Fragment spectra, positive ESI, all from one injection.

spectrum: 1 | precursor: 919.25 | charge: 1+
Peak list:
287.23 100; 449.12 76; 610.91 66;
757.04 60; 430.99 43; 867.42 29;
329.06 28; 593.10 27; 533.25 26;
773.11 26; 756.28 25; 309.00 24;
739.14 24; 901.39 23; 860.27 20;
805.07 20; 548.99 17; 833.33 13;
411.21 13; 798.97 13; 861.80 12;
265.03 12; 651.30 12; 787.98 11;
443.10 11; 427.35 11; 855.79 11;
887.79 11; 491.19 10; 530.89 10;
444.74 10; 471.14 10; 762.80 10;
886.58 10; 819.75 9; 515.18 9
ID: Tentative composition C42H47O23+. A better scan would help confirm this. RT = 20.6 min Energy setting: 35.

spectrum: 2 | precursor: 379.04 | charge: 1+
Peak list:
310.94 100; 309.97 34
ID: Likely inorganic or metal-containing ion. RT = 16.9 min Energy setting: 35.

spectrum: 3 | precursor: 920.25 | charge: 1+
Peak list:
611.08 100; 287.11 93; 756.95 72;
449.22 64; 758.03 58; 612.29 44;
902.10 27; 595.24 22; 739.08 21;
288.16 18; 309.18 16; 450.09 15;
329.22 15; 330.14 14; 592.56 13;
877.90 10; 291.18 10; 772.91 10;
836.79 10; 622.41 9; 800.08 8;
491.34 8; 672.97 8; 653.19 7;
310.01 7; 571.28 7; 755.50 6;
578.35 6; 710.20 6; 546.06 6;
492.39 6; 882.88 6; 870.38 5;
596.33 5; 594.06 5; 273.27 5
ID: Tentatively Cyanidin 3-xylosyl(feruloylglucosyl)galactoside, COc1cc(C=CC(=O)OCC2OC(OCC3OC(Oc4cc5c(O)cc(O)cc5[o+]c4-c4ccc(O)c(O)c4)C(OC4OCC(O)C(O)C4O)C(O)C3O)C(O)C(O)C2O)ccc1O or a related isomer (C42H47O23, [M]+). What was isolated is the M+1 isotope of that ion. RT = 19.8 min Energy setting: 35.

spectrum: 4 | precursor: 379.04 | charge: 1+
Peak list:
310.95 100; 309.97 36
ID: Likely inorganic or metal-containing ion. A better scan would help confirm this. RT = 16.8 min Energy setting: 35.

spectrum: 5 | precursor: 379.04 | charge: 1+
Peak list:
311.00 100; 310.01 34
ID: Likely inorganic or metal-containing ion. A better scan would help confirm this. RT = 17.0 min Energy setting: 35.

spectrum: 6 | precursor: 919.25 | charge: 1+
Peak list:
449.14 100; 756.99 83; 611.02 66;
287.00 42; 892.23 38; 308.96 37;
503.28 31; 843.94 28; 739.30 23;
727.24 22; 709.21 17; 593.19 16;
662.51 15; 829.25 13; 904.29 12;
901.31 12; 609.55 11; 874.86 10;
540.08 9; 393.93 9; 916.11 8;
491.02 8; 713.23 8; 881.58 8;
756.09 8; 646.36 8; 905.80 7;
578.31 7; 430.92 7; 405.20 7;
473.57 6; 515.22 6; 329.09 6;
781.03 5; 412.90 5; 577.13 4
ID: Tentative composition C42H47O23+. A better scan would help confirm this. RT = 19.8 min Energy setting: 35.

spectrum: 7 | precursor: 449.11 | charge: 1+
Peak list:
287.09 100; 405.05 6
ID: Tentative composition C21H21O11+. A better scan would help confirm this. RT = 23.5 min Energy setting: 35.

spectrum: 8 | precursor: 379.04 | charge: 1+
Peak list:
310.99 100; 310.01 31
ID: Likely inorganic or metal-containing ion. A better scan would help confirm this. RT = 16.9 min Energy setting: 35.

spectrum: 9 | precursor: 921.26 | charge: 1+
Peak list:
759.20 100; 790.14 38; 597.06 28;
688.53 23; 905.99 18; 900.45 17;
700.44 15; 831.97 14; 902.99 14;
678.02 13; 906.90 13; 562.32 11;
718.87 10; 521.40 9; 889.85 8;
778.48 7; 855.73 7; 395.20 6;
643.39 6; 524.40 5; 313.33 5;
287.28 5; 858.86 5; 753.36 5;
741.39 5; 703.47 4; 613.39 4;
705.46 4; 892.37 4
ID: Tentative composition C42H47O23+. What was isolated is the M+2 isotope of that ion. RT = 19.9 min Energy setting: 35.

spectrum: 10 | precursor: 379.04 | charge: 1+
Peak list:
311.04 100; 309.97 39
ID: Likely inorganic or metal-containing ion. A better scan would help confirm this. RT = 17.1 min Energy setting: 35.

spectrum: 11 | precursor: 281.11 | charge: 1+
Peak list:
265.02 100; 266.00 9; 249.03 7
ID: Tentative composition C17H17N2S+. A better scan would help confirm this. RT = 26.2 min Energy setting: 35.

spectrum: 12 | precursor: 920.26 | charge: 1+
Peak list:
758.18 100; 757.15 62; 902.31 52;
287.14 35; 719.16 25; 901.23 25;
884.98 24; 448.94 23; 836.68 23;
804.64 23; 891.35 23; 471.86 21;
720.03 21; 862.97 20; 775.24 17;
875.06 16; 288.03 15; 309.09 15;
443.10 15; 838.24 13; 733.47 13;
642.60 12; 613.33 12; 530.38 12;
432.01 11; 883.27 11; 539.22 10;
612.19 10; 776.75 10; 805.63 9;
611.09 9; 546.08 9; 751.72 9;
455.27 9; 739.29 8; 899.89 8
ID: Tentative composition C42H47O23+. What was isolated is the M+1 isotope of that ion. RT = 20.6 min Energy setting: 35.

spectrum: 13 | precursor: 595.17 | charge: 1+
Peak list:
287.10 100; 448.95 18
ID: Tentative composition C27H31O15+. A better scan would help confirm this. RT = 22.3 min Energy setting: 35.

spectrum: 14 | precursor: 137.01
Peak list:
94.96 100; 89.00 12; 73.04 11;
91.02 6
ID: Tentative composition C4H9OS2+. A better scan would help confirm this. RT = 23.1 min Energy setting: 35.

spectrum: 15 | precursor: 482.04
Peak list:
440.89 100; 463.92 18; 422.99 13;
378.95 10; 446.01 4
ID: Likely inorganic or metal-containing ion. RT = 19.6 min Energy setting: 35.

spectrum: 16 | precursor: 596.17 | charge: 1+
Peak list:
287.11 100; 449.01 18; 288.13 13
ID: Tentatively Cyanidin-3-O-rutinoside, CC1OC(OCC2OC(Oc3cc4c(O)cc(O)cc4[o+]c3-c3ccc(O)c(O)c3)C(O)C(O)C2O)C(O)C(O)C1O or a related isomer (C27H31O15, [M]+). What was isolated is the M+1 isotope of that ion. RT = 22.3 min Energy setting: 35.

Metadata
Listed for the study as a whole: Allium tuberosum, Allium fistulosum x Allium tuberosum, Allium fistulosum, blank sample
Instrument: LTQ-FT (Thermo Fisher Scientific)
Sample metadata: cultivar: Nakamidori; organism: Allium fistulosum x Allium tuberosum; tissue: leaf
Dataset: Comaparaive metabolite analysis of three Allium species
